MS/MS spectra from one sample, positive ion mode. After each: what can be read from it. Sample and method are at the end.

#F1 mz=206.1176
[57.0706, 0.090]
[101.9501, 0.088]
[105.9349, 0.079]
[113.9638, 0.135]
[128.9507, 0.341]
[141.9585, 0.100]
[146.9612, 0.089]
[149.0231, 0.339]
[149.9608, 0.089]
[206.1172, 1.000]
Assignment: Tentative composition C12H16NO2+. RT 1446 s.

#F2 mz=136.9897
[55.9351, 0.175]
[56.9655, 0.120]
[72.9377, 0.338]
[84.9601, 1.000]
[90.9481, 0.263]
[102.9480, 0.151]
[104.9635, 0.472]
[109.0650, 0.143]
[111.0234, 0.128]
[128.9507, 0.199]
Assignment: Reads as inorganic or metal-containing ion. RT 1446 s.

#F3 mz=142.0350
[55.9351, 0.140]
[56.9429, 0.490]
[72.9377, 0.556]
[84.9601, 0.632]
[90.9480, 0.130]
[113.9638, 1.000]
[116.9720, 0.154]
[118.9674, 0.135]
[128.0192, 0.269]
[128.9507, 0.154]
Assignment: No confident match or formula. RT 1447 s.

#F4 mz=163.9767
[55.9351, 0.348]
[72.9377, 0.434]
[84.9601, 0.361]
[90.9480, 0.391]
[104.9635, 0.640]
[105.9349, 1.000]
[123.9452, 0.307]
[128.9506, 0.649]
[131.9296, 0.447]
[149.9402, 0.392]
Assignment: Reads as inorganic or metal-containing ion. RT 1448 s.

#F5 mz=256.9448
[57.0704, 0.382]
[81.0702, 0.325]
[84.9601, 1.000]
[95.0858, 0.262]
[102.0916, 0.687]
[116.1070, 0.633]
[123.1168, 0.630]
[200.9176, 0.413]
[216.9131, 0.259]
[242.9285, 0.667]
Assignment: No confident match or formula. RT 1449 s.

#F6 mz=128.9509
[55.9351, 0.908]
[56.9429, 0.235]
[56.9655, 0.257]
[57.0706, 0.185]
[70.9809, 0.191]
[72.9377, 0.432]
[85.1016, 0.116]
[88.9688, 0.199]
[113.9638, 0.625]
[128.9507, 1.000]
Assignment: Reads as inorganic or metal-containing ion. RT 1449 s.

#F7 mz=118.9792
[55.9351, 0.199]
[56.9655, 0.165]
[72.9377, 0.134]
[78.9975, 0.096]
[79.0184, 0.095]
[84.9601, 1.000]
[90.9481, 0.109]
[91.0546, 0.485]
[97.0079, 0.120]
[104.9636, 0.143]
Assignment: Reads as inorganic or metal-containing ion. A better scan would help confirm this. RT 1450 s.

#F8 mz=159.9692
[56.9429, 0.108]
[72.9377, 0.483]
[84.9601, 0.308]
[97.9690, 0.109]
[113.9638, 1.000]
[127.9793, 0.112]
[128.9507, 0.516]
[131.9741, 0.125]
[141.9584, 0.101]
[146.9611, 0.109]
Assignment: Reads as inorganic or metal-containing ion. RT 1450 s.

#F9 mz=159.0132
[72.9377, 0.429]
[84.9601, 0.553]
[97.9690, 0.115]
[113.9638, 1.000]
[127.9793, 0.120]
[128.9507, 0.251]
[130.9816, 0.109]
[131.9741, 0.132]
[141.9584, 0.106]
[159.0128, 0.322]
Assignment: Reads as inorganic or metal-containing ion. RT 1451 s.

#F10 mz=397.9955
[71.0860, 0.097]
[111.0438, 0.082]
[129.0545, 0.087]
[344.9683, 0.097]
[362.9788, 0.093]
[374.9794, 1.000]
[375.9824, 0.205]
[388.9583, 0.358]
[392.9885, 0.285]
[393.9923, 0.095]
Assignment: Reads as inorganic or metal-containing ion. RT 1451 s.

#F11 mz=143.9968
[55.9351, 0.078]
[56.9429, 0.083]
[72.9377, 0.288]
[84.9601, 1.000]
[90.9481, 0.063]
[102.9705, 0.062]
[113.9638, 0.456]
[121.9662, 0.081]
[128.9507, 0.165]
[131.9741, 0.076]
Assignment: Reads as inorganic or metal-containing ion. RT 1451 s.

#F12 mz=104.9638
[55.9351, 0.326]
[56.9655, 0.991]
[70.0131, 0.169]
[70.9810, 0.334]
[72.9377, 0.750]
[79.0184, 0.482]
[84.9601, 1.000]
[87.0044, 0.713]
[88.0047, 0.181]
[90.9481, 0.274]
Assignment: Losses from the precursor: CH4O to 72.9377. RT 1453 s.

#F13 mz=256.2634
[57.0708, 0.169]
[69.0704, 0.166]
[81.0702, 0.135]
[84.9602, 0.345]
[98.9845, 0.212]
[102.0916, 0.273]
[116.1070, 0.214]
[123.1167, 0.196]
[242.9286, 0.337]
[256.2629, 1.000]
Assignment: The ion is C16H34NO+. RT 1455 s.

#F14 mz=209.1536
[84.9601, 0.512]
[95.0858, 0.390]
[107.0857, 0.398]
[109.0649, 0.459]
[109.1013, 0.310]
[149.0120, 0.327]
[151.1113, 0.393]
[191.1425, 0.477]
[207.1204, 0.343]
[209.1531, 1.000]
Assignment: C13H21O2+; most likely C13H20O2 as [M+H]+. No structure assigned. RT 1457 s.
Possible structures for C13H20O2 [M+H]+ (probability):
CC(=O)C=CC12OC1(C)CCCC2(C)C: 0.15
other: 0.85
Peaks:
95.0858 = C7H11+
107.0857 = C8H11+
109.0649 = C7H9O+
109.1013 = C8H13+
151.1113 = C10H15O+
191.1425 = C13H19O+
209.1531 = precursor

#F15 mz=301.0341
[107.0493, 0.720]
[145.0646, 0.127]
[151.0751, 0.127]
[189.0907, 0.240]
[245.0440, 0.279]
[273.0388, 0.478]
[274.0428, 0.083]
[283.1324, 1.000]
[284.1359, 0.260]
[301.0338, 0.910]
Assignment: C15H9O7+; most likely C15H8O7 as [M+H]+. No structure assigned. RT 1457 s.

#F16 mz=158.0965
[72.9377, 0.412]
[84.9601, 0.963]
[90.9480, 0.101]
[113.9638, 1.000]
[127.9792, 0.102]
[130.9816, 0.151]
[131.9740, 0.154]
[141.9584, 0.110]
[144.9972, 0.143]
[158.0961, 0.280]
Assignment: Reads as inorganic or metal-containing ion. RT 1457 s.

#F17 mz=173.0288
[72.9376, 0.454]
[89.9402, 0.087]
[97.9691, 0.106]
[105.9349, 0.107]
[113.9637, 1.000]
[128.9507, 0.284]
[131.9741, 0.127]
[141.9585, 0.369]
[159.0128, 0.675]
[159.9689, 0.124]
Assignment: Reads as inorganic or metal-containing ion. RT 1458 s.

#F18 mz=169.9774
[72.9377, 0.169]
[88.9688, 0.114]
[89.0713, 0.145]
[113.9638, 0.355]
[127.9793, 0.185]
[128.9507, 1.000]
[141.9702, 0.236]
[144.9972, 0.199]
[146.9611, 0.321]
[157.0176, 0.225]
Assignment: Reads as inorganic or metal-containing ion. RT 1458 s.

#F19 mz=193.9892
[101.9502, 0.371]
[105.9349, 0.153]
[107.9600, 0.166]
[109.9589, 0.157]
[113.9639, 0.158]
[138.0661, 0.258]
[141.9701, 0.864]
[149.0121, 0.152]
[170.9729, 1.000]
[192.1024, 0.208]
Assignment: Reads as inorganic or metal-containing ion. RT 1459 s.

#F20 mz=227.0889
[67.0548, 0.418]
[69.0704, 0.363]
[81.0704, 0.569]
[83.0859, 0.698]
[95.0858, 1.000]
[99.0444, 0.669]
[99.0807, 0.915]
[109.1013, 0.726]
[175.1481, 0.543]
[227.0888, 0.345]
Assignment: C9H16NaO5+; most likely C9H16O5 as [M+Na]+. No structure assigned. RT 1459 s.
Peaks:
67.0548 = C5H7+
69.0704 = C5H9+
81.0704 = C6H9+
83.0859 = C6H11+
95.0858 = C7H11+
99.0444 = C5H7O2+
99.0807 = C6H11O+
109.1013 = C8H13+
227.0888 = precursor

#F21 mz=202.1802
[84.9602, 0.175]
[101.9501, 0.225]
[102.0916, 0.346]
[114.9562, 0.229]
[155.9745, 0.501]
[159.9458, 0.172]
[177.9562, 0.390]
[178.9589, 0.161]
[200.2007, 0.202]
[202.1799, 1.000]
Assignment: Tentative composition C11H24NO2+. Much of the strong signal is not assigned to this ion. RT 1459 s.

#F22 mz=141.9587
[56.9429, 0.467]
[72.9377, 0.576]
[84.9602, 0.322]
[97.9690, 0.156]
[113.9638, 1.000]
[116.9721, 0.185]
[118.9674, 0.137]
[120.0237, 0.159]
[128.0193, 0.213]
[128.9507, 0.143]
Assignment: Reads as inorganic or metal-containing ion. RT 1459 s.

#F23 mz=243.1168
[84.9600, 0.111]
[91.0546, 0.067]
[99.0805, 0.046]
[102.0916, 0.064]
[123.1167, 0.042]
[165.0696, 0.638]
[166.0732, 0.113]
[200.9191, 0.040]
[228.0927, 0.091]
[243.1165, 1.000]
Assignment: [M+H-H2O]+ of C19H16O; best candidate, uncertain: Triphenylmethanol, OC(c1ccccc1)(c1ccccc1)c1ccccc1. RT 1460 s.
Possible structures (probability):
Triphenylmethanol, OC(c1ccccc1)(c1ccccc1)c1ccccc1 as [M+H-H2O]+: 0.54
9-phenyl-9H-fluorene, c1ccc(C2c3ccccc3-c3ccccc32)cc1 as [M+H]+: 0.03
other: 0.43
Peaks:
91.0546 = C7H7+
165.0696 = C13H9+
228.0927 = C18H12+•
243.1165 = precursor

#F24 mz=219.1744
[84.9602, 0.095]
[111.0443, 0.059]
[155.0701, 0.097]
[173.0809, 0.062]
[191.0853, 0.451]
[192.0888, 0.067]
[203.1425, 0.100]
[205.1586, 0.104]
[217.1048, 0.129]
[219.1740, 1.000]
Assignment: Tentative composition C15H23O+. RT 1462 s.

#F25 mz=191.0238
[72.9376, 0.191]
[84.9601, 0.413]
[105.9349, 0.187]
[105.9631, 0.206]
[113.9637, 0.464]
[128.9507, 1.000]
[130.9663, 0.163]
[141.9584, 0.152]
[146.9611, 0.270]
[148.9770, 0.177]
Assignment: Reads as inorganic or metal-containing ion. RT 1462 s.

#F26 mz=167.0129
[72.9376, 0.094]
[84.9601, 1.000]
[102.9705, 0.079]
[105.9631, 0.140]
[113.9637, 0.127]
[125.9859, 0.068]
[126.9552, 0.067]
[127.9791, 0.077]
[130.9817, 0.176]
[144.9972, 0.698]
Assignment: Reads as inorganic or metal-containing ion. RT 1463 s.

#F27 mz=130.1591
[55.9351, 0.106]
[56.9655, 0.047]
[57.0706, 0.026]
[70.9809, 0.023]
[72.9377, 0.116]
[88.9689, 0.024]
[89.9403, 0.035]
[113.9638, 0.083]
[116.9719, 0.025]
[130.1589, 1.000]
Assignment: Tentative composition C8H20N+. RT 1463 s.

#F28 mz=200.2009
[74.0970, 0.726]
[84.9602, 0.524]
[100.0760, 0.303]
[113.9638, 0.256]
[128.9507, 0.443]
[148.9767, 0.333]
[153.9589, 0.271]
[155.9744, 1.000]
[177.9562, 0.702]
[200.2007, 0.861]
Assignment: C12H26NO+; most likely C12H25NO as [M+H]+. No structure assigned. Much of the strong signal is not assigned to this ion. RT 1464 s.

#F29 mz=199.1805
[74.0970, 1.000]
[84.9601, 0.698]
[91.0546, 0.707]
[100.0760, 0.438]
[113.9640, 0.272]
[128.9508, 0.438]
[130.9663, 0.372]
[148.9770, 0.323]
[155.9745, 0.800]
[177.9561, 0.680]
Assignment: Tentative composition C11H23N2O+. The call may need more than this one scan. Much of the strong signal is not assigned to this ion. RT 1465 s.

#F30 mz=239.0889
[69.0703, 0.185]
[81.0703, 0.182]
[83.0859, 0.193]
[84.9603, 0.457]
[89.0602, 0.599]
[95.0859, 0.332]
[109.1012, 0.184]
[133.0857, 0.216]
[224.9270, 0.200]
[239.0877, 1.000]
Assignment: Low-mass fragments fit 133.0857 C6H13O3+, 109.1012 C8H13+, 95.0859 C7H11+, 89.0602 C4H9O2+, 83.0859 C6H11+, 81.0703 C6H9+, 69.0703 C5H9+. RT 1465 s.

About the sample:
Species: Nelumbo nucifera
Instrument: Q Exactive
Study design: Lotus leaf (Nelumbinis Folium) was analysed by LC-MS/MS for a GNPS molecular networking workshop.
Method: Q Exactive
Material: leaf
Project: Workshop molecular network
